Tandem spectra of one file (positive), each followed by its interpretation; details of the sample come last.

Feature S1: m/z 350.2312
strong, 10-100% at m/z 350.233 [C20H32NO4+ (precursor)]; 304.225 [C19H30NO2+ (loss of CH2O2)]; 238.107 [C12H16NO4+]; 192.103 [C11H14NO2+]; 178.087 [C10H12NO2+]; 132.081 [C9H10N+]; 130.059; 86.095 [C5H12N+].
weak, 0-10% at m/z 348.168; 330.069; 329.129; 314.082; 306.232; 306.186; 305.227; 297.897; 288.931; 284.966; 283.095; 255.091; 239.108; 232.069; 207.070; 194.108; 193.102; 169.981; 164.999; 159.004; 153.064; 140.917; 139.057; 134.074; 133.089; 133.067; 120.081; 84.080 [C5H10N+].
Best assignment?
Ion C20H32NO4+, likely [M+H]+ of C20H31NO4; structure open. RT 3.4 min.
Candidates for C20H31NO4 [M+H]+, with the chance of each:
  CC(C)(C)OC(=O)CCNC(Cc1ccccc1)C(=O)OC(C)(C)C (0.20)
  COCC(=O)NC(Cc1ccccc1)C(=O)OCCC(C)CC(C)C (0.03)
  none of these (0.77)

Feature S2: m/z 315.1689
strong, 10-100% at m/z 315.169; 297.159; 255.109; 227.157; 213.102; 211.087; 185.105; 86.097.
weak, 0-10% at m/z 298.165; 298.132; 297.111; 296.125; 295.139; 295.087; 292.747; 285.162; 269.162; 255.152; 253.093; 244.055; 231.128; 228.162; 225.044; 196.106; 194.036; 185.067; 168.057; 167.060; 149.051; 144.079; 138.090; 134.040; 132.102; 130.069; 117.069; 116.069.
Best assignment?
Composition C18H23N2O3+; not identified further. This scan alone may not settle the call. RT 3.1 min.

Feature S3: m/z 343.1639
strong, 10-100% at m/z 343.163 [C19H23N2O4+ (precursor)]; 326.159; 325.155 [C19H21N2O3+ (loss of H2O)]; 298.162; 297.158 [C18H21N2O2+ (loss of CH2O2)]; 263.150 [C15H21NO3+•]; 241.027; 237.139 [C16H17N2+]; 235.120 [C13H17NO3+•]; 201.102 [C12H13N2O+]; 175.084; 173.108 [C11H13N2+].
weak, 0-10% at m/z 325.317; 322.652; 303.074; 297.093; 277.140; 277.039; 266.135; 251.149; 249.075; 239.149; 238.136 [C17H18O+•]; 236.132; 223.129; 212.130 [C14H16N2+•]; 211.123 [C14H15N2+]; 208.098 [C11H14NO3+]; 205.099; 202.057; 184.099 [C12H12N2+•]; 159.092 [C10H11N2+]; 138.093; 118.063; 107.051; 87.100.
What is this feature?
Best ion formula, uncertain: C19H23N2O4+. RT 3.1 min.
Candidates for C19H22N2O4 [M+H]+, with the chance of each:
  COc1cc2c(cc1OC)C1CC(=NO)C3=C(CCCC3=O)N1CC2 (0.14)
  none of these (0.86)

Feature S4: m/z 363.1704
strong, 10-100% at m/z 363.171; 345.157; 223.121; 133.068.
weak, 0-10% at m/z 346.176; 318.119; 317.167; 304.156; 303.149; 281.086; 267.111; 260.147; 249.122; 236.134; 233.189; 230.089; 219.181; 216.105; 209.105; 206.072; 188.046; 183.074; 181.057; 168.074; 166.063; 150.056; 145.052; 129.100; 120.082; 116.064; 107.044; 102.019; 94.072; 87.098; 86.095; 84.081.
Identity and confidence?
Ion C22H23N2O3+, likely [M+H]+ of C22H22N2O3; structure open. RT 3.4 min.

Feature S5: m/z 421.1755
strong, 10-100% at m/z 421.176 [C24H25N2O5+ (precursor)]; 404.166; 403.165 [C24H23N2O4+ (loss of H2O)].
weak, 0-10% at m/z 405.167; 375.170 [C23H23N2O3+ (loss of CH2O2)]; 357.160 [C23H21N2O2+ (loss of CH2O2 + H2O)]; 347.138; 344.148; 343.142 [C22H19N2O2+ (loss of C2H6O3)]; 329.166 [C22H21N2O+ (loss of C2H4O4)]; 316.151; 315.147 [C21H19N2O+]; 313.135; 301.133 [C20H17N2O+]; 300.117; 299.116 [C20H15N2O+]; 297.103; 287.121; 285.100; 283.124; 281.127; 279.111 [C17H15N2O2+]; 263.118; 249.098; 237.104; 235.120; 225.097; 219.093; 195.090; 185.071; 173.081; 157.074; 115.056; 107.048 [C7H7O+]; 91.053 [C7H7+].
Identity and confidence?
Ion C24H25N2O5+, likely [M+H]+ of C24H24N2O5; structure open. RT 3.1 min.

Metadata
Organism listed for the study: Homo sapiens
Instrument: maXis
Extract: SPE, 100% methanol elution
Strain: Klebsiella sp. OBRC7
Medium: reinforced clostridial medium
Material: culture supernatant
Method: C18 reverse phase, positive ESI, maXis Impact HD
Setting: aerobic
Study: HMP cultures full set
Tags: bacteria, cultures, gut
